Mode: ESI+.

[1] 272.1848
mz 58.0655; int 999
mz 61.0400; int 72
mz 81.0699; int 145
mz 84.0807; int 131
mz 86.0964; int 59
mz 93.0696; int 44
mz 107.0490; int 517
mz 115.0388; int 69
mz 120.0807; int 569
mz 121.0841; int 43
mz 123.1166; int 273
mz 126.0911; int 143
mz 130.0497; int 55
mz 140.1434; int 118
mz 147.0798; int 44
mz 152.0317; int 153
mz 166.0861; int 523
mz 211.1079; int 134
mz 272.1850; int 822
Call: Likely formula C14H25NO4 ([M+H]+, ion C14H26NO4+). Eluted at 2.2 min.
Candidates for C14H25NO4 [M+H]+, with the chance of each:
CC1(C)CC(OC(=O)CCCC(=O)O)CC(C)(C)N1, p=0.23
COC(=O)CCC(=O)OC1CC(C)(C)NC(C)(C)C1, p=0.13
CC(CC(=O)OC1CC(C)(C)NC(C)(C)C1)C(=O)O, p=0.04
not listed, p=0.60
Annotated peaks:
58.0655 = C3H8N+
81.0699 = C6H9+
84.0807 = C5H10N+
86.0964 = C5H12N+
93.0696 = C7H9+
107.0490 = C7H7O+
115.0388 = C5H7O3+
120.0807 = C8H10N+
123.1166 = C9H15+
126.0911 = C7H12NO+
130.0497 = C5H8NO3+
140.1434 = C9H18N+
147.0798 = C10H11O+
272.1850 = precursor

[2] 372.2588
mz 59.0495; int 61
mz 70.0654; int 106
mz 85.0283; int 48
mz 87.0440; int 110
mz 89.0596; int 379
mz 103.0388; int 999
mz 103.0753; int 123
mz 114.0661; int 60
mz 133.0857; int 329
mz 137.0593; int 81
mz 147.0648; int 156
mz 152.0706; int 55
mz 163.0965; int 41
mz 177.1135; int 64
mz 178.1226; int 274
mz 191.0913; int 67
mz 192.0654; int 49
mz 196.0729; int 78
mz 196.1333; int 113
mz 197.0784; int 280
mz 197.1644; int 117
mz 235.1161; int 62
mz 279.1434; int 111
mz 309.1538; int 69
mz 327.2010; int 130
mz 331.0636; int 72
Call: Ion formula probably C16H38NO8+. A better scan would help confirm this. Eluted at 2.2 min.
Annotated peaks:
59.0495 = C3H7O+
85.0283 = C4H5O2+
87.0440 = C4H7O2+
89.0596 = C4H9O2+
103.0388 = C4H7O3+
103.0753 = C5H11O2+
133.0857 = C6H13O3+
137.0593 = C8H9O2+
147.0648 = C6H11O4+
152.0706 = C8H10NO2+
163.0965 = C7H15O4+
178.1226 = C11H16NO+
191.0913 = C8H15O5+
196.1333 = C11H18NO2+
327.2010 = C14H31O8+ loss of C2H7N

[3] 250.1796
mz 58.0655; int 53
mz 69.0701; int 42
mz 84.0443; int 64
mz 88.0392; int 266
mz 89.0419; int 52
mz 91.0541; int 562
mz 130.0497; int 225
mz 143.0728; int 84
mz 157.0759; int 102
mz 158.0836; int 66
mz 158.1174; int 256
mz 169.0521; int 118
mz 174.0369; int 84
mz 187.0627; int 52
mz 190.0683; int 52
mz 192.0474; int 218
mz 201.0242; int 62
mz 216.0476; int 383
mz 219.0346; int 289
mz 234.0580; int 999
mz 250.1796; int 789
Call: Likely formula C15H24NO2 ([M]+, ion C15H24NO2+). Much of the strong signal is not assigned to this ion. Eluted at 2.2 min.

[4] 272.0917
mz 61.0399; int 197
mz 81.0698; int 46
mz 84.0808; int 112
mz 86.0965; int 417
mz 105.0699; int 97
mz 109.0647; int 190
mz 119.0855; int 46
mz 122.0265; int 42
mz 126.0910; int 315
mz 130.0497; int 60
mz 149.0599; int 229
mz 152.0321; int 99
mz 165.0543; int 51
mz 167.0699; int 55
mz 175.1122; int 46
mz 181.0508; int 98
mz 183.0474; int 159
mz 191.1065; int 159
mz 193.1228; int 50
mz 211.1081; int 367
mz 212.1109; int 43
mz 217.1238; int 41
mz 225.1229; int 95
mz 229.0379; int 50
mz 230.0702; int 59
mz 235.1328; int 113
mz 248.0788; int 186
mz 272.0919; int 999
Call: Likely formula C10H19NO4S ([M+Na]+, ion C10H19NNaO4S+). This ion alone may not settle the call. Eluted at 2.1 min.
Annotated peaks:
81.0698 = C6H9+
84.0808 = C5H10N+
86.0965 = C5H12N+
105.0699 = C8H9+
109.0647 = C7H9O+
119.0855 = C9H11+
122.0265 = C3H8NO2S+
126.0910 = C7H12NO+
130.0497 = C5H8NO3+
149.0599 = C9H9O2+
152.0321 = C5H7NNaO3+
167.0699 = C9H11O3+
183.0474 = C9H11O2S+ loss of CH8NNaO2
272.0919 = precursor

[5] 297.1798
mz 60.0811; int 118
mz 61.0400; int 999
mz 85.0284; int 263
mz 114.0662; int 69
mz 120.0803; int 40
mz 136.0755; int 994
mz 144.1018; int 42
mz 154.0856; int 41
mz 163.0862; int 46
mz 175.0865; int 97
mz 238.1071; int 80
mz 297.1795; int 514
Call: Tentative formulas, best first: C15H25N2O4+ 0.43. Low-mass fragments fit 136.0755 C8H10NO+, 85.0284 C4H5O2+, 60.0811 C3H10N+. Eluted at 2.1 min.

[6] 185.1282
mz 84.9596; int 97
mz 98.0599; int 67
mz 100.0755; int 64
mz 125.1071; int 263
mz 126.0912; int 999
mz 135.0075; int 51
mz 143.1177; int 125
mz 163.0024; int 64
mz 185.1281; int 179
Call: Likely formula C9H16N2O2 ([M+H]+, ion C9H17N2O2+). Eluted at 2.1 min.
Candidates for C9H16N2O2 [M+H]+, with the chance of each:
N-[3-(2-oxopyrrolidin-1-yl)propyl]acetamide, CC(=O)NCCCN1CCCC1=O, p=0.26
not listed, p=0.74
Annotated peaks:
98.0599 = C5H8NO+ loss of C4H9NO
100.0755 = C5H10NO+ loss of C4H7NO
125.1071 = C7H13N2+ loss of C2H4O2
126.0912 = C7H12NO+ loss of C2H5NO
143.1177 = C7H15N2O+ loss of C2H2O
185.1281 = precursor

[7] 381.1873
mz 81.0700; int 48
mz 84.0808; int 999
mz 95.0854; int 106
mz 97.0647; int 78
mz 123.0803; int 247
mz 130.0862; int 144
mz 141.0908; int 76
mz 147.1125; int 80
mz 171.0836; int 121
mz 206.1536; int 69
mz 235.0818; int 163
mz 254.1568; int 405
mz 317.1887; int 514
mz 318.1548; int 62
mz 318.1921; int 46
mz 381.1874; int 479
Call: Tentative formulas, best first: C16H33N2O4S2+ 0.44. Low-mass fragments fit 147.1125 C6H15N2O2+, 141.0908 C8H13O2+, 130.0862 C6H12NO2+, 123.0803 C8H11O+, 97.0647 C6H9O+, 95.0854 C7H11+, 84.0808 C5H10N+. Eluted at 2.1 min.

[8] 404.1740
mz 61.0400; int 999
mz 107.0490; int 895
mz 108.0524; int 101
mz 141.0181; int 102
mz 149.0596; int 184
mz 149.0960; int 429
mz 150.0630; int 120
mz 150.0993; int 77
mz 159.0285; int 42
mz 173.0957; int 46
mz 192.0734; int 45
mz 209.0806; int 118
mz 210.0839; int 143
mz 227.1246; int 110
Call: Low-mass fragments fit 149.0960 C10H13O+, 141.0181 C6H5O4+, 107.0490 C7H7O+. Eluted at 2.1 min.

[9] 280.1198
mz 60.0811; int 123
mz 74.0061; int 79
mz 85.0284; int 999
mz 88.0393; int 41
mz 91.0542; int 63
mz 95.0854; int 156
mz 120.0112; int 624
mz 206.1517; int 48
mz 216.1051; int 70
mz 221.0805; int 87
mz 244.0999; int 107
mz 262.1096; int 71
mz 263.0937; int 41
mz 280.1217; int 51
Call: Likely formula C11H21NO5S ([M+H]+, ion C11H22NO5S+). Eluted at 2.2 min.
Candidates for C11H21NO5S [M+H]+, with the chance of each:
CCCCCC(O)C(SCC(N)C(=O)O)C(=O)O (in silico), p=0.15
not listed, p=0.85
Annotated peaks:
60.0811 = C3H10N+
74.0061 = C2H4NS+
85.0284 = C4H5O2+
88.0393 = C3H6NO2+
91.0542 = C7H7+
95.0854 = C7H11+
120.0112 = C3H6NO2S+
216.1051 = C10H18NO2S+ loss of CH2O2 + H2O
244.0999 = C11H18NO3S+ loss of 2 H2O
262.1096 = C11H20NO4S+ loss of H2O
263.0937 = C11H19O5S+ loss of NH3
280.1217 = precursor

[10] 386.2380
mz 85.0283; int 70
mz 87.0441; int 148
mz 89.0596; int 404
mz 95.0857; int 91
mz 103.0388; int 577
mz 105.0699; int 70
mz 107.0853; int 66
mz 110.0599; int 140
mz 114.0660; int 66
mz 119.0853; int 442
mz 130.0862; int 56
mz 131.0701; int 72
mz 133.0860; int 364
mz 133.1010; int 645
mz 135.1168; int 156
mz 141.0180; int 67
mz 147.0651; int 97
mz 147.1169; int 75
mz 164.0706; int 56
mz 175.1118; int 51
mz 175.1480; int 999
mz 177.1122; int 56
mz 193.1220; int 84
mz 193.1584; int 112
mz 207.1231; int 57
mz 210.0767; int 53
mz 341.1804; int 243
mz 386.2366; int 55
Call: Likely magnesium adduct ion: MgC18H36NO6+. Eluted at 2.2 min.

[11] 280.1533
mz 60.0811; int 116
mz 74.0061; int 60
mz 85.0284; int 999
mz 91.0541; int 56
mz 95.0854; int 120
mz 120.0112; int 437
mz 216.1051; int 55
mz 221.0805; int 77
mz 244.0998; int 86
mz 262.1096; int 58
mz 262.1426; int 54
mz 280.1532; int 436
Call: Ion formula probably C15H22NO4+. Class: Fatty Acyls. Eluted at 2.2 min.
Annotated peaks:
60.0811 = C3H10N+
85.0284 = C4H5O2+
91.0541 = C7H7+
95.0854 = C7H11+
221.0805 = C12H13O4+ loss of C3H9N
262.1426 = C15H20NO3+ loss of H2O
280.1532 = precursor

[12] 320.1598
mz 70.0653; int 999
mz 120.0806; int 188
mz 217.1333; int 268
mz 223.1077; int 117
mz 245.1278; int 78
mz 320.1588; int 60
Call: [M+H]+ of C16H21N3O4; probably Pro-Phe-Gly, O=C(O)CNC(=O)C(Cc1ccccc1)NC(=O)C1CCCN1 or a near isomer. Eluted at 2.1 min.
Candidates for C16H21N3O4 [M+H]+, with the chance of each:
Pro-Phe-Gly, O=C(O)CNC(=O)C(Cc1ccccc1)NC(=O)C1CCCN1, p=0.78
not listed, p=0.22
Annotated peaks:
70.0653 = C4H8N+
120.0806 = C8H10N+
217.1333 = C13H17N2O+
223.1077 = C11H15N2O3+ loss of C5H7NO
245.1278 = C14H17N2O2+ loss of C2H5NO2
320.1588 = precursor

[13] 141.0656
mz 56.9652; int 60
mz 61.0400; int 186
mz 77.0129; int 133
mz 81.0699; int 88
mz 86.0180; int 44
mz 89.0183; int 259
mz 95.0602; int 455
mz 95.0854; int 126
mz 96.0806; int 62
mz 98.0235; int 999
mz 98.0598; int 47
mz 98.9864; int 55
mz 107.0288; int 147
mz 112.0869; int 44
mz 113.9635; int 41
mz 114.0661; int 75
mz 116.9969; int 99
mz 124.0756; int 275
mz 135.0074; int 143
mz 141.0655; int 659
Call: Likely formula C6H8N2O2 ([M+H]+, ion C6H9N2O2+). Eluted at 2.2 min.
Annotated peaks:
77.0129 = C4HN2+ loss of C2H8O2
95.0602 = C5H7N2+ loss of CH2O2
98.0235 = C4H4NO2+ loss of C2H5N
98.0598 = C5H8NO+ loss of HNCO
141.0655 = precursor

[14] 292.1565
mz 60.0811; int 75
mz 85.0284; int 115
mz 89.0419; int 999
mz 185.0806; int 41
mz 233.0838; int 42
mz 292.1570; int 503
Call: Ion formula probably C13H26NO4S+. A better scan would help confirm this. Eluted at 2.2 min.
Annotated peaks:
60.0811 = C3H10N+
85.0284 = C4H5O2+
89.0419 = C4H9S+
185.0806 = C9H13O4+
233.0838 = C10H17O4S+ loss of C3H9N
292.1570 = precursor

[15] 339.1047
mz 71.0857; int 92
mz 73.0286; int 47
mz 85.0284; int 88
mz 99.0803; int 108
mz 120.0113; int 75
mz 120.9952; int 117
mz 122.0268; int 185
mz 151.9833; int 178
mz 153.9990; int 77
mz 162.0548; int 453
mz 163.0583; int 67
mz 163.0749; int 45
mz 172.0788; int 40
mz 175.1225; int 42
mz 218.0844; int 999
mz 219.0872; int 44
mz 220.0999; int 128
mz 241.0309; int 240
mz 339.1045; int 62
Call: Tentatively CCCCCC(=O)NC(CSSCC(N)C(=O)O)C(=O)O (C12H22N2O5S2, [M+H]+). Eluted at 2.1 min.
Candidates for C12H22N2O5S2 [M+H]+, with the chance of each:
CCCCCC(=O)NC(CSSCC(N)C(=O)O)C(=O)O, p=0.59
not listed, p=0.41
Annotated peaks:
71.0857 = C5H11+
73.0286 = C3H5O2+
85.0284 = C4H5O2+
99.0803 = C6H11O+
120.0113 = C3H6NO2S+
120.9952 = C3H5O3S+
122.0268 = C3H8NO2S+
151.9833 = C3H6NO2S2+
153.9990 = C3H8NO2S2+
162.0548 = C9H8NO2+
163.0749 = C10H11O2+
172.0788 = C8H14NOS+
175.1225 = C11H15N2+
218.0844 = C9H16NO3S+
220.0999 = C9H18NO3S+
241.0309 = C6H13N2O4S2+ loss of C6H10O
339.1045 = precursor

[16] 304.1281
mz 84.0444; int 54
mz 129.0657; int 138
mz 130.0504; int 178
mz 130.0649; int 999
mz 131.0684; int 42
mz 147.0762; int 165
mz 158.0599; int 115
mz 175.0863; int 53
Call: [M+H]+ of C15H17N3O4, probably indol-3-ylacetylglutamine, NC(=O)CCC(NC(=O)Cc1c[nH]c2ccccc12)C(=O)O. Eluted at 2.2 min.
Candidates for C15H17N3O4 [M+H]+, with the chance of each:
indol-3-ylacetylglutamine, NC(=O)CCC(NC(=O)Cc1c[nH]c2ccccc12)C(=O)O, p=0.72
not listed, p=0.28
Annotated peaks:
84.0444 = C4H6NO+
129.0657 = C5H9N2O2+
130.0504 = C5H8NO3+ (piece *C(CCC(N)=O)C(=O)O)
130.0649 = C9H8N+ indolylmethyl (quinolinium)
147.0762 = C5H11N2O3+ (piece *NC(CCC(N)=O)C(=O)O)
158.0599 = C10H8NO+ (piece *C(=O)Cc1c[nH]c2ccccc12)
175.0863 = C10H11N2O+ (piece *NC(=O)Cc1c[nH]c2ccccc12)

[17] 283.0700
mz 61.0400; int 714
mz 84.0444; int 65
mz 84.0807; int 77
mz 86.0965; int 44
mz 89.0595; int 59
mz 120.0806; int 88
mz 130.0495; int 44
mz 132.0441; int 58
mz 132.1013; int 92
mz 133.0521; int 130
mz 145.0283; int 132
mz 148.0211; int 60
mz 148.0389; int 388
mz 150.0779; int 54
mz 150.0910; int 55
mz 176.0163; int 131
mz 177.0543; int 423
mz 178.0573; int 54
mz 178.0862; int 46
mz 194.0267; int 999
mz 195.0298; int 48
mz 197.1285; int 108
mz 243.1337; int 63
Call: Low-mass fragments fit 120.0806 C8H10N+, 89.0595 C4H9O2+, 84.0807 C5H10N+, 84.0444 C4H6NO+. Eluted at 2.1 min.

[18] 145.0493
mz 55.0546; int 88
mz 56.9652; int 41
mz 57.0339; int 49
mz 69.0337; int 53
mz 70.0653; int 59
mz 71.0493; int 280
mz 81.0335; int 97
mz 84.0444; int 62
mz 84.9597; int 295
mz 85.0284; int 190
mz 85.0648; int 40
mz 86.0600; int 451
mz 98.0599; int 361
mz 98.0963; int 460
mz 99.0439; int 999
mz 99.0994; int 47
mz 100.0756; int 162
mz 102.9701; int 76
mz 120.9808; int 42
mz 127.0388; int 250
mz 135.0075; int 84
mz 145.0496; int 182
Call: Ion formula C6H9O4+; adduct and structure open. Eluted at 2.1 min.

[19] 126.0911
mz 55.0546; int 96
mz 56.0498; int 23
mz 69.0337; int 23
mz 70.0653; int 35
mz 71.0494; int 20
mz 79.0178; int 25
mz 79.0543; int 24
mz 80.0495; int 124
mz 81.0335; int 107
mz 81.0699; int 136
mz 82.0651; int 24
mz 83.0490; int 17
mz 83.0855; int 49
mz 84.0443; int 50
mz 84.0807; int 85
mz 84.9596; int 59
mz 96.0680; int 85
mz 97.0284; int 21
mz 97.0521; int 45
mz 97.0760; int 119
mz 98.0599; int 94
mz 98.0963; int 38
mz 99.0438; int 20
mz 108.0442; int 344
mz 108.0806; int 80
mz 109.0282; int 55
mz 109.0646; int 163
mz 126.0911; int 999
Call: Ion formula C7H12NO+; adduct and structure open. May be an in-source fragment. Eluted at 2.1 min.
Annotated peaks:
55.0546 = C4H7+ loss of C3H5NO
56.0498 = C3H6N+ loss of C4H6O
69.0337 = C4H5O+ loss of C3H7N
70.0653 = C4H8N+ loss of C3H4O
71.0494 = C4H7O+ loss of C3H5N
79.0543 = C6H7+ loss of CH5NO
80.0495 = C5H6N+ loss of C2H6O
81.0335 = C5H5O+ loss of C2H7N
81.0699 = C6H9+ loss of CH3NO
82.0651 = C5H8N+ loss of C2H4O
83.0490 = C5H7O+ loss of C2H5N
83.0855 = C6H11+ loss of HNCO
84.0443 = C4H6NO+ loss of C3H6
84.0807 = C5H10N+ loss of C2H2O
98.0599 = C5H8NO+ loss of C2H4
98.0963 = C6H12N+ loss of CO
108.0806 = C7H10N+ loss of H2O
109.0646 = C7H9O+ loss of NH3
126.0911 = precursor

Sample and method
Source: Homo sapiens
Instrument: Q Exactive
Preparation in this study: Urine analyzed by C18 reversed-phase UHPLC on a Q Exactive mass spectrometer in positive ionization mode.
Material: urine
Method: C18 RP-UHPLC positive mode, Q Exactive
Clinical group: type 1 diabetes
Dataset: SEED Grants - - Urine
